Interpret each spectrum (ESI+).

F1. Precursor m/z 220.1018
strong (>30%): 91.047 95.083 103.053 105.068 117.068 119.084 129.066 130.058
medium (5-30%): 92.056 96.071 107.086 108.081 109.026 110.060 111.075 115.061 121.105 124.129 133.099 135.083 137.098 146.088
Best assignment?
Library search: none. Formula: undetermined. Eluted at 15.8 min.

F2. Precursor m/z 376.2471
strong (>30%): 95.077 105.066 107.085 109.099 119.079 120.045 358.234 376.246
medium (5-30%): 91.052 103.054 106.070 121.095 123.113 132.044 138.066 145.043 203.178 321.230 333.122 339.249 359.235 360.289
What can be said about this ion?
Ion formula probably C22H34NO4+. Eluted at 15.7 min.

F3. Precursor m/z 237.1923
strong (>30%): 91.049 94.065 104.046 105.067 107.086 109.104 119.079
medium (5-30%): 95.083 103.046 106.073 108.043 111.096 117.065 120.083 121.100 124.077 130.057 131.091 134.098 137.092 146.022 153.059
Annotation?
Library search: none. Formula: undetermined. Fragments with one fitting formula: 119.079 C4H11N2O2+. Eluted at 15.8 min.

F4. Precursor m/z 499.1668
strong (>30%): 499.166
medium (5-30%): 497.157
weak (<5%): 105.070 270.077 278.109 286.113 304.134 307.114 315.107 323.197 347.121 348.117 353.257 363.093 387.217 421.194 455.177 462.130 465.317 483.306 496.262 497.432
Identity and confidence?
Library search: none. Formula: undetermined. Neutral losses: CO2 to 455.177. Eluted at 15.3 min.

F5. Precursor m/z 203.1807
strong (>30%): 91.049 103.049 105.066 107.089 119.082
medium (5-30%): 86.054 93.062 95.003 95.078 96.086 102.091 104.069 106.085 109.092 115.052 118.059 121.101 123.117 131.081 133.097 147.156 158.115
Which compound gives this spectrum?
Ion formula probably C15H23+. Some main peaks are unassigned, so the spectrum may be mixed. Eluted at 15.7 min.

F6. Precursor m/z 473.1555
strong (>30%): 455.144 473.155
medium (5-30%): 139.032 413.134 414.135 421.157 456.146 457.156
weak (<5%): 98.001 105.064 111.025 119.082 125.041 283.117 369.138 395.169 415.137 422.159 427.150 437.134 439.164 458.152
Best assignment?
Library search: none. Tentative formulas, best first: C27H25N2O4S+, score 0.11. Neutral losses: H2O to 455.144, CH2O2 to 427.150, C2H4O2 to 413.134. Eluted at 15.4 min.

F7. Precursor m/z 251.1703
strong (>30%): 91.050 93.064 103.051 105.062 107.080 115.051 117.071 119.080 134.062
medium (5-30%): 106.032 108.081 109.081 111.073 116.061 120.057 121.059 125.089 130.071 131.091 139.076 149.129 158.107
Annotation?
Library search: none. Formula: undetermined. Eluted at 15.7 min.

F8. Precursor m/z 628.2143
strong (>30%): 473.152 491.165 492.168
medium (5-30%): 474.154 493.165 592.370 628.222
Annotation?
Likely CC(C)N(C(=O)CN1C(=O)C(NC(=O)Nc2cccc(C(=O)O)c2)C(=O)N(c2ccccc2)c2ccccc21)c1ccccc1 or a close isomer (C34H31N5O6, [M+Na]+). (p = 0.82). Eluted at 15.3 min.
Possible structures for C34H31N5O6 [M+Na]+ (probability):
CC(C)N(C(=O)CN1C(=O)C(NC(=O)Nc2cccc(C(=O)O)c2)C(=O)N(c2ccccc2)c2ccccc21)c1ccccc1, p=82%
none of these, p=18%

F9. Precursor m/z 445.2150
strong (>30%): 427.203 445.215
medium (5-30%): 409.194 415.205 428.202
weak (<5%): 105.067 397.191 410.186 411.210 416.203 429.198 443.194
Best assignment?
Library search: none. Formula: undetermined. Neutral losses: H2O to 427.203, CH2O to 415.205, 2 H2O to 409.194. Eluted at 15.2 min.

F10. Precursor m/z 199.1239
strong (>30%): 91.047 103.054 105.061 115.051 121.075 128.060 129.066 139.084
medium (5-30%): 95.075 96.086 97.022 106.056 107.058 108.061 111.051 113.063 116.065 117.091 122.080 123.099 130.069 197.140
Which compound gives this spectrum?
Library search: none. Formula: undetermined. Neutral losses: C6H6 to 121.075, C3H9NO2 to 108.061. Eluted at 15.8 min.

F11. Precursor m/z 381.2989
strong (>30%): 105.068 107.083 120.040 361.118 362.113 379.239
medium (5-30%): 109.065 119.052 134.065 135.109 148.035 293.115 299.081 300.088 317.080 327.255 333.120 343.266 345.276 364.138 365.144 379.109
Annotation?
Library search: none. Formula: undetermined. Neutral losses: 2 H2O to 345.276. Eluted at 15.7 min.

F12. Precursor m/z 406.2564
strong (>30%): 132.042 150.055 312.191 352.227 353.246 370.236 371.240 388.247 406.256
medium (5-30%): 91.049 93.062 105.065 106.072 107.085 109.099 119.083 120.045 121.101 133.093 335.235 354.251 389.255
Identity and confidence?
Ion C23H36NO5+, likely [M+H]+ of C23H35NO5; structure open. (p = 0.71). Eluted at 15.2 min.
Peak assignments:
107.085: C8H11+
109.099: C8H13+
120.045: C7H6NO+
121.101: C9H13+
150.055: C8H8NO2+
352.227: C23H30NO2+ loss of 3 H2O
370.236: C23H32NO3+ loss of 2 H2O
388.247: C23H34NO4+ loss of H2O
406.256: C23H36NO5+ precursor

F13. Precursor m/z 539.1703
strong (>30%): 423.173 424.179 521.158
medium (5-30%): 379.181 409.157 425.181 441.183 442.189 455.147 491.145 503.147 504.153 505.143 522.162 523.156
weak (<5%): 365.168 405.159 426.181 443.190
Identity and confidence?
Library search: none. Tentative formulas, best first: C18H32N2NaO15+, score 0.71; C24H31N2O10S+, score 0.14. If right, neutral C18H32N2O15, [M+Na]+. Assuming C18H32N2NaO15+: assigned ions: 521.158 C18H30N2NaO14+, 491.145 C17H28N2NaO13+, 442.189 C17H32NO12+, 405.159 C14H29O13+, 365.168 C16H26N2NaO6+. Neutral losses: H2O to 521.158, 2 H2O to 503.147. Eluted at 15.2 min.

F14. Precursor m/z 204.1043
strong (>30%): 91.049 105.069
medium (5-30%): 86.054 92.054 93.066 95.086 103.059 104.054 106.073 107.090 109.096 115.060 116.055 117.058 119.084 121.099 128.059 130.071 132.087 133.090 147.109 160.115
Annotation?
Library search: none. Formula: undetermined. Neutral losses: CO2 to 160.115. Fragments with one fitting formula: 95.086 C7H11+. Eluted at 15.3 min.

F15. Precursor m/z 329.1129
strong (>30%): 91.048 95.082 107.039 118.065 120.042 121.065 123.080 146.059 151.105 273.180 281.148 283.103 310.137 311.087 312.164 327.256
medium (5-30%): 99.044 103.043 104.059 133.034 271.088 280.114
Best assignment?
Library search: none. Formula: undetermined. Neutral losses: CH2O2 to 283.103. Fragments with one fitting formula: 151.105 C5H15N2O3+. Eluted at 15.5 min.

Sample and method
Organism: Streptomyces
Mass spectrometer: micrOTOF-Q II
Sample metadata: material: bacterial culture extract; medium: A1 liquid medium; setting: deep sea; method: C18 reverse phase, ESI positive, micrOTOF-Q II; extract: ethyl acetate; insecticidal activity class: C
Project: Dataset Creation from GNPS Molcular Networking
Keywords: Marine, Bacteria
